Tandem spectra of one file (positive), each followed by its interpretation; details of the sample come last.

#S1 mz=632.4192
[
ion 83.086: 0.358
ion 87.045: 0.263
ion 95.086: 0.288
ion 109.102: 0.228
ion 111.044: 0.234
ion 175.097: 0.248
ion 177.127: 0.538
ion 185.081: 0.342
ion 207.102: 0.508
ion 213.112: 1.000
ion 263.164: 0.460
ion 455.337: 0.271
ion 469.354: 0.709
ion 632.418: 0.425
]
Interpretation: Low-mass fragments fit 109.102 C8H13+, 95.086 C7H11+, 87.045 C4H7O2+, 83.086 C6H11+. Candidate ion formulas, none certain: C33H62NO8S+ 0.23; C36H58NO8+ 0.16. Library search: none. RT 6.0 min.

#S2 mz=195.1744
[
ion 89.060: 0.112
ion 138.066: 0.074
ion 139.112: 1.000 = C9H15O+
ion 167.070: 0.050
ion 195.174: 0.706 = C13H23O+ precursor
]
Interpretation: Ion C13H23O+, likely [M+H]+ of C13H22O; structure open. RT 5.9 min.

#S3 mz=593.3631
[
ion 81.070: 0.033 = C6H9+
ion 89.060: 0.032
ion 95.086: 0.045 = C7H11+
ion 103.039: 0.027 = C4H7O3+
ion 109.102: 0.035 = C8H13+
ion 115.087: 0.028
ion 169.047: 0.034 = C6H10NaO4+
ion 309.326: 0.051
ion 310.311: 0.142
ion 327.337: 0.032
ion 425.326: 0.037
ion 447.307: 0.116 = C25H44NaO5+
ion 463.303: 0.121 = C25H44NaO6+
ion 593.366: 1.000 = C31H54NaO9+ precursor
]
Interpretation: Ion formula probably C31H54NaO9+. This ion alone may not settle the call. RT 6.1 min.

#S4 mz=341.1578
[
ion 81.070: 0.068 = C6H9+
ion 86.061: 0.075
ion 93.070: 0.039 = C7H9+
ion 95.016: 0.087
ion 95.086: 0.091 = C7H11+
ion 109.101: 0.078 = C8H13+
ion 121.101: 0.044 = C9H13+
ion 123.081: 0.047 = C8H11O+
ion 135.117: 0.044 = C10H15+
ion 285.094: 0.066 = C11H18NaO7+
ion 296.295: 0.106
ion 300.289: 0.048
ion 323.240: 0.132
ion 341.157: 1.000 = C15H26NaO7+ precursor
]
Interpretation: Ion formula probably C15H26NaO7+. The call may need more than this one scan. RT 5.7 min.

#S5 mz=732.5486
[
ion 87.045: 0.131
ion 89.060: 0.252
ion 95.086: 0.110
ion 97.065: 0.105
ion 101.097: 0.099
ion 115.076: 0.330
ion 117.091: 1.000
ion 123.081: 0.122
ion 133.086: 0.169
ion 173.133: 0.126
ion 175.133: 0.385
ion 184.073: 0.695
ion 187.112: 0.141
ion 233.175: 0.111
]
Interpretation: Low-mass fragments fit 173.133 C13H17+, 101.097 C6H13O+, 97.065 C6H9O+, 95.086 C7H11+, 89.060 C4H9O2+, 87.045 C4H7O2+. Possible markers: 89.060 (polyethylene glycol unit). No formula scored well. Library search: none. RT 5.7 min.

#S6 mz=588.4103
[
ion 81.071: 0.129 = C6H9+
ion 85.065: 0.123 = C5H9O+
ion 95.086: 0.206 = C7H11+
ion 101.060: 0.151 = C5H9O2+
ion 109.102: 0.112 = C8H13+
ion 111.044: 0.306 = C6H7O2+
ion 113.060: 0.160 = C6H9O2+
ion 129.055: 0.147 = C6H9O3+
ion 185.081: 0.866 = C9H13O4+
ion 313.274: 0.397 = C19H37O3+
ion 315.144: 0.185 = C15H23O7+
ion 411.311: 0.177 = C24H43O5+
ion 425.326: 1.000 = C25H45O5+
ion 441.321: 0.458 = C25H45O6+
]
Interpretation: Ion formula probably C31H58NO9+. RT 6.1 min.

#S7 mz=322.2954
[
ion 85.102: 0.153 = C6H13+
ion 89.060: 0.900
ion 107.071: 0.061 = C4H11O3+
ion 133.086: 0.217
ion 151.096: 1.000 = C6H15O4+
ion 305.269: 0.150 = C17H37O4+
]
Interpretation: [M+NH4]+ of C17H36O4; a weak lead is 2-[2-(2-undecoxyethoxy)ethoxy]ethanol, CCCCCCCCCCCOCCOCCOCCO or something close to it. RT 6.1 min.
Chance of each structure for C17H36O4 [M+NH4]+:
0.69 2-[2-(2-undecoxyethoxy)ethoxy]ethanol, CCCCCCCCCCCOCCOCCOCCO
0.07 2-[2-[2-(9-methyldecoxy)ethoxy]ethoxy]ethanol, CC(C)CCCCCCCCOCCOCCOCCO
0.24 none of these

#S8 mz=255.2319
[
ion 81.071: 0.501 = C6H9+
ion 83.086: 0.638 = C6H11+
ion 85.102: 0.314 = C6H13+
ion 95.086: 0.672 = C7H11+
ion 97.102: 0.419 = C7H13+
ion 107.086: 0.336 = C8H11+
ion 109.102: 0.429 = C8H13+
ion 121.101: 0.553 = C9H13+
ion 135.117: 0.529 = C10H15+
ion 149.133: 0.445
ion 199.148: 0.427
ion 214.217: 1.000
ion 219.211: 0.531 = C16H27+
ion 237.221: 0.322 = C16H29O+
]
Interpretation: The ion is C16H31O2+. RT 5.9 min.

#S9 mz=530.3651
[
ion 81.071: 0.209 = C6H9+
ion 85.029: 0.095 = C4H5O2+
ion 85.065: 0.109 = C5H9O+
ion 95.086: 0.240 = C7H11+
ion 99.045: 0.310 = C5H7O2+
ion 109.102: 0.190 = C8H13+
ion 113.060: 0.145 = C6H9O2+
ion 123.081: 0.103 = C8H11O+
ion 123.117: 0.096 = C9H15+
ion 271.118: 0.235 = C13H19O6+
ion 285.133: 0.339 = C14H21O6+
ion 383.279: 0.411 = C22H39O5+
ion 397.295: 1.000 = C23H41O5+
ion 411.311: 0.268 = C24H43O5+
]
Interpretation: Ion formula probably C28H52NO8+. This ion alone may not settle the call. RT 6.0 min.

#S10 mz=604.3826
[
ion 87.045: 0.344 = C4H7O2+
ion 121.065: 0.158 = C8H9O+
ion 163.075: 0.102 = C10H11O2+
ion 177.128: 1.000 = C12H17O+ (piece *Cc1cc(C)c(O)c(C(C)(C)C)c1)
ion 185.081: 0.043 = C9H13O4+
ion 207.102: 0.612 = C12H15O3+
ion 219.139: 0.073 = C14H19O2+ (piece *C(=O)CCc1cc(C)c(O)c(C(C)(C)C)c1)
ion 263.164: 0.647 = C16H23O3+ (piece *CCOC(=O)CCc1cc(C)c(O)c(C(C)(C)C)c1)
ion 441.322: 0.056 = C25H45O6+
]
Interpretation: Likely Cc1cc(CCC(=O)OCCOCCOCCOC(=O)CCc2cc(C)c(O)c(C(C)(C)C)c2)cc(C(C)(C)C)c1O (C34H50O8, [M+NH4]+). RT 5.8 min.
Chance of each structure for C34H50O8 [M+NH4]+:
0.83 Cc1cc(CCC(=O)OCCOCCOCCOC(=O)CCc2cc(C)c(O)c(C(C)(C)C)c2)cc(C(C)(C)C)c1O
0.17 none of these

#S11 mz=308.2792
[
ion 85.102: 0.237 = C6H13+
ion 89.060: 1.000
ion 107.071: 0.056 = C4H11O3+
ion 133.086: 0.284
ion 151.097: 0.764 = C6H15O4+
ion 291.253: 0.332 = C16H35O4+
]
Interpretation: [M+NH4]+ of C16H34O4; a weak lead is 2-[2-(2-decoxyethoxy)ethoxy]ethanol, CCCCCCCCCCOCCOCCOCCO or something close to it. Class: Organooxygen compounds. RT 6.0 min.
Chance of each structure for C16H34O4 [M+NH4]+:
0.56 2-[2-(2-decoxyethoxy)ethoxy]ethanol, CCCCCCCCCCOCCOCCOCCO
0.11 2-[2-[2-(8-methylnonoxy)ethoxy]ethoxy]ethanol, CC(C)CCCCCCCOCCOCCOCCO
0.33 none of these

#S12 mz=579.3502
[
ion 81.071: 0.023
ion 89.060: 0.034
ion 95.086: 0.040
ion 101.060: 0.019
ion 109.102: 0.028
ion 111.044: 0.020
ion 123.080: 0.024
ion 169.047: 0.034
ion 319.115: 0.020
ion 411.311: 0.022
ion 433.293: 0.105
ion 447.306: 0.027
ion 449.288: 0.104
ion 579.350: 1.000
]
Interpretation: Precursor loses C6H10O4 to 433.293. Low-mass fragments fit 109.102 C8H13+, 101.060 C5H9O2+, 95.086 C7H11+, 89.060 C4H9O2+, 81.071 C6H9+. Possible markers: 89.060 (polyethylene glycol unit). Candidate ion formulas, none certain: C30H52NaO9+ 0.13. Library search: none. RT 5.9 min.

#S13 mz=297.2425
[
ion 81.070: 0.190 = C6H9+
ion 83.086: 0.186 = C6H11+
ion 95.050: 0.187 = C6H7O+
ion 95.086: 0.332 = C7H11+
ion 109.102: 0.695 = C8H13+
ion 121.101: 0.208 = C9H13+
ion 123.117: 0.218 = C9H15+
ion 135.117: 0.156 = C10H15+
ion 137.096: 0.280 = C9H13O+
ion 149.133: 0.303 = C11H17+
ion 256.264: 0.451
ion 256.300: 0.236
ion 261.221: 0.161 = C18H29O+
ion 279.232: 1.000 = C18H31O2+
]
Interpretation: Ion formula probably C18H33O3+. This ion alone may not settle the call. RT 5.9 min.

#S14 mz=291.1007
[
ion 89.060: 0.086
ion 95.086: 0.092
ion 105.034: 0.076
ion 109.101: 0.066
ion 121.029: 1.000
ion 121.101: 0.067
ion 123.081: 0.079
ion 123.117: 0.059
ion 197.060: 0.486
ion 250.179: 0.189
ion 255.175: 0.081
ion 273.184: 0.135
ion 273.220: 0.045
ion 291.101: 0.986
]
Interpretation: Low-mass fragments fit 123.117 C9H15+, 121.101 C9H13+, 109.101 C8H13+, 95.086 C7H11+, 89.060 C4H9O2+. Candidate ion formulas, none certain: C19H15O3+ 0.28; C14H16ClN4O+ 0.28; C11H19N2O5S+ 0.16. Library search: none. RT 5.7 min.

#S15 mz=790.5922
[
ion 87.045: 0.068 = C4H7O2+
ion 89.060: 0.054 = C4H9O2+ (piece *COC(C)CO)
ion 97.065: 0.071 = C6H9O+
ion 99.081: 0.051 = C6H11O+
ion 101.097: 0.064 = C6H13O+
ion 115.076: 0.188 = C6H11O2+
ion 117.091: 1.000 = C6H13O2+
ion 123.081: 0.040 = C8H11O+
ion 133.086: 0.040 = C6H13O3+
ion 161.060: 0.063 = C10H9O2+
ion 175.133: 0.402 = C9H19O3+
ion 184.074: 0.163 = C9H12O4+•
ion 217.123: 0.278 = C14H17O2+
ion 233.175: 0.154 = C12H25O4+
]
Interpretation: Likely CC(O)COC(C)COC(C)COC(C)COC(C)COC(C)COC(C)COC(C)COC(C)COC(C)COC(C)COC(C)COC(C)CO (C39H80O14, [M+NH4]+). RT 5.8 min.
Chance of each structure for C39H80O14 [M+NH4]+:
0.73 CC(O)COC(C)COC(C)COC(C)COC(C)COC(C)COC(C)COC(C)COC(C)COC(C)COC(C)COC(C)COC(C)CO
0.27 none of these

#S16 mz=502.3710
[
ion 85.102: 0.252 = C6H13+
ion 89.060: 1.000
ion 95.086: 0.180 = C7H11+
ion 103.039: 0.248 = C4H7O3+
ion 121.065: 0.522 = C8H9O+
ion 133.086: 0.695
ion 155.143: 0.169 = C10H19O+
ion 165.091: 0.435 = C10H13O2+
ion 177.112: 0.212
ion 209.117: 0.162 = C12H17O3+
ion 247.206: 0.249 = C17H27O+
ion 291.232: 0.403
ion 359.206: 0.571 = C18H31O7+
ion 485.347: 0.338 = C27H49O7+
]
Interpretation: [M+NH4]+ of C27H48O7; a weak lead is CCCCCCCCCc1ccc(OCCOCCOCCOCCOCCOCCO)cc1 or something close to it. RT 6.1 min.
Chance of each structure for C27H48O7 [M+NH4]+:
0.21 CCCCCCC(C)(C)c1ccc(OCCOCCOCCOCCOCCOCCO)cc1
0.14 CCCCCCCCCc1ccc(OCCOCCOCCOCCOCCOCCO)cc1
0.65 none of these

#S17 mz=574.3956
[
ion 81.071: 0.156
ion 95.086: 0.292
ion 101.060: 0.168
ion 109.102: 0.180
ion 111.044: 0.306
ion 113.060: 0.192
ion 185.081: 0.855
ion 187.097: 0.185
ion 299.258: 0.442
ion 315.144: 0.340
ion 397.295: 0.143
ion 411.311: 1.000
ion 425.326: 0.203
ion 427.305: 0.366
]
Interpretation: Candidate ion formulas, none certain: C30H56NO9+ 0.69. If C30H56NO9+: peaks explained: 427.305 C24H43O6+, 425.326 C25H45O5+, 411.311 C24H43O5+, 397.295 C23H41O5+, 315.144 C15H23O7+, 299.258 C18H35O3+, 187.097 C9H15O4+, 185.081 C9H13O4+, 113.060 C6H9O2+, 111.044 C6H7O2+, 109.102 C8H13+, 101.060 C5H9O2+, 95.086 C7H11+, 81.071 C6H9+. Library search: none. RT 6.0 min.

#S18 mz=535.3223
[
ion 81.071: 0.022 = C6H9+
ion 89.060: 0.019
ion 95.086: 0.034 = C7H11+
ion 99.044: 0.028 = C5H7O2+
ion 109.101: 0.022 = C8H13+
ion 113.060: 0.020 = C6H9O2+
ion 123.080: 0.021 = C8H11O+
ion 307.115: 0.073 = C14H20NaO6+
ion 383.279: 0.031
ion 397.295: 0.051
ion 405.261: 0.106 = C22H38NaO5+
ion 419.277: 0.152 = C23H40NaO5+
ion 494.529: 0.021
ion 535.323: 1.000 = C28H48NaO8+ precursor
]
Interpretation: Ion formula probably C28H48NaO8+. RT 5.9 min.

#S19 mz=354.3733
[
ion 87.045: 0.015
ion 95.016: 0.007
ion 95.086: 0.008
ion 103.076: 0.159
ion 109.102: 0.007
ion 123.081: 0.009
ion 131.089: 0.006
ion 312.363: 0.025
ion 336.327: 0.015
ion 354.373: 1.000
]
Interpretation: Precursor loses C2H2O to 312.363. Low-mass fragments fit 103.076 C5H11O2+, 95.086 C7H11+, 87.045 C4H7O2+. No formula scored well. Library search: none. RT 5.8 min.

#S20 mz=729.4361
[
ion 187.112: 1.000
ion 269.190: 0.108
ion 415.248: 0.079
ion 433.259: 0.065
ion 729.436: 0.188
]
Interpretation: Candidate ion formulas, none certain: C45H61O8+ 0.69. Top candidate: [M+H]+ of C45H60O8. If C45H61O8+: fragments: 433.259 C25H37O6+, 415.248 C25H35O5+, 269.190 C19H25O+, 187.112 C13H15O+. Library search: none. RT 5.9 min.

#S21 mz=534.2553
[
ion 87.045: 0.107 = C4H7O2+
ion 89.060: 0.098 = C4H9O2+
ion 95.086: 0.076 = C7H11+
ion 97.065: 0.175 = C6H9O+
ion 99.045: 0.142 = C5H7O2+
ion 109.102: 0.067 = C8H13+
ion 113.060: 0.097 = C6H9O2+
ion 123.081: 0.125 = C8H11O+
ion 133.086: 0.071 = C6H13O3+
ion 155.070: 1.000 = C8H11O3+
ion 173.081: 0.099 = C8H13O4+
ion 241.107: 0.138 = C12H17O5+
ion 259.118: 0.089 = C12H19O6+
ion 345.153: 0.089
]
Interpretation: [M+NH4]+ of C24H36O12; a weak lead is CC1CC(=O)OC(C)CC(=O)OC(C)CC(=O)OC(C)CC(=O)OC(C)CC(=O)OC(C)CC(=O)O1 or something close to it. RT 5.7 min.
Chance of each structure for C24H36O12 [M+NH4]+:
0.40 CC1CC(=O)OC(C)CC(=O)OC(C)CC(=O)OC(C)CC(=O)OC(C)CC(=O)OC(C)CC(=O)O1
0.60 none of these

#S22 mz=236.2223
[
ion 83.086: 0.147 = C6H11+
ion 89.060: 1.000
ion 95.050: 0.085
ion 101.097: 0.374 = C6H13O+
ion 107.071: 0.225 = C4H11O3+
ion 138.066: 0.109
ion 145.122: 0.331
ion 163.133: 0.273 = C8H19O3+
ion 167.070: 0.201
ion 179.107: 0.091
ion 180.110: 0.236
ion 195.088: 0.740
ion 195.174: 0.203
ion 219.195: 0.454 = C12H27O3+
]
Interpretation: Tentatively 1-[2-(2-butoxyethoxy)ethoxy]butane, CCCCOCCOCCOCCCC (C12H26O3, [M+NH4]+). The call may need more than this one scan. RT 5.8 min.
Chance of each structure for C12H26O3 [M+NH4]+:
0.52 1-[2-(2-butoxyethoxy)ethoxy]butane, CCCCOCCOCCOCCCC
0.48 none of these

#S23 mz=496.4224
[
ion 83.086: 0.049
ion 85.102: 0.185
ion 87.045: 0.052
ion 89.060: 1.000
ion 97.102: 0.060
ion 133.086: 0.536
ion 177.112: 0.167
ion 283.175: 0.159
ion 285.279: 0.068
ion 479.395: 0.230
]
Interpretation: Low-mass fragments fit 97.102 C7H13+, 89.060 C4H9O2+, 87.045 C4H7O2+, 85.102 C6H13+. Possible markers: 89.060 (polyethylene glycol unit). No formula scored well. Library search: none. RT 6.2 min.

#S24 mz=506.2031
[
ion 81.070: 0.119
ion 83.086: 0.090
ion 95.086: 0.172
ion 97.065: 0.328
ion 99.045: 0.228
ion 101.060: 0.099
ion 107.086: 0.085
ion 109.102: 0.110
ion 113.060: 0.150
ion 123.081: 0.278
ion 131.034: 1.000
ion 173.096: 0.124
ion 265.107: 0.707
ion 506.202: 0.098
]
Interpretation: Low-mass fragments fit 123.081 C8H11O+, 109.102 C8H13+, 107.086 C8H11+, 101.060 C5H9O2+, 99.045 C5H7O2+, 97.065 C6H9O+, 95.086 C7H11+, 83.086 C6H11+, 81.070 C6H9+. Candidate ion formulas, none certain: C25H32NO10+ 0.48; C26H36NO5S2+ 0.10. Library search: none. RT 5.7 min.

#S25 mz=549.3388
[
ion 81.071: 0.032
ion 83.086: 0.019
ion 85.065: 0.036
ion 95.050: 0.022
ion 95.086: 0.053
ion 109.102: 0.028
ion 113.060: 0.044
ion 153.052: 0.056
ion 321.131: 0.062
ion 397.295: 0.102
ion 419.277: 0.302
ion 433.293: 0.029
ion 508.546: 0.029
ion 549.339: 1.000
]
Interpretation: Low-mass fragments fit 109.102 C8H13+, 95.086 C7H11+, 95.050 C6H7O+, 85.065 C5H9O+, 83.086 C6H11+, 81.071 C6H9+. No formula scored well. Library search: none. RT 6.0 min.

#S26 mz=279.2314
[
ion 81.071: 0.177 = C6H9+
ion 95.050: 0.319 = C6H7O+
ion 95.086: 0.238 = C7H11+
ion 107.086: 0.117 = C8H11+
ion 109.102: 0.262 = C8H13+
ion 121.101: 0.167 = C9H13+
ion 123.081: 0.130 = C8H11O+
ion 123.117: 0.117 = C9H15+
ion 137.096: 0.223 = C9H13O+
ion 149.023: 0.576
ion 149.133: 0.110 = C11H17+
ion 221.190: 0.112 = C15H25O+
ion 261.221: 0.107 = C18H29O+
ion 279.232: 1.000 = C18H31O2+ precursor
]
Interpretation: The ion is C18H31O2+. RT 5.9 min.

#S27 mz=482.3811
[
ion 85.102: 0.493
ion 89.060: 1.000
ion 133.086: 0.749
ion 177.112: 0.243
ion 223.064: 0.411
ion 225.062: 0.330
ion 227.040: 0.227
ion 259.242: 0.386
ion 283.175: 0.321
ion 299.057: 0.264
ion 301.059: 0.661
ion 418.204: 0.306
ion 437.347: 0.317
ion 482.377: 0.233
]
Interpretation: Low-mass fragments fit 89.060 C4H9O2+, 85.102 C6H13+. Possible markers: 89.060 (polyethylene glycol unit). No formula scored well. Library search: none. RT 6.2 min.

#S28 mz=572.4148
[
ion 81.070: 0.284 = C6H9+
ion 85.065: 0.165 = C5H9O+
ion 95.050: 0.094 = C6H7O+
ion 95.086: 0.695 = C7H11+
ion 109.102: 0.158 = C8H13+
ion 113.060: 0.188 = C6H9O2+
ion 159.102: 0.097 = C8H15O3+
ion 299.149: 0.137 = C15H23O6+
ion 313.165: 0.095 = C16H25O6+
ion 327.180: 0.474 = C17H27O6+
ion 397.295: 0.443 = C23H41O5+
ion 411.311: 0.186 = C24H43O5+
ion 425.326: 1.000 = C25H45O5+
ion 439.342: 0.117 = C26H47O5+
]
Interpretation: Ion formula probably C31H58NO8+. RT 6.2 min.

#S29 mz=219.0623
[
ion 89.060: 0.049
ion 123.024: 1.000 = C7H4FO+
ion 219.062: 0.469 = C13H9F2O+ precursor
]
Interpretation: [M+H]+ of C13H8F2O; a weak lead is 4,4`-Difluorobenzophenonen, O=C(c1ccc(F)cc1)c1ccc(F)cc1 or something close to it. Class: Benzene and substituted derivatives. RT 5.7 min.
Chance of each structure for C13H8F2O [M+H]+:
0.35 4,4`-Difluorobenzophenonen, O=C(c1ccc(F)cc1)c1ccc(F)cc1
0.65 none of these

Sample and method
Instrument: Q Exactive
This injection: run type: blank
Project: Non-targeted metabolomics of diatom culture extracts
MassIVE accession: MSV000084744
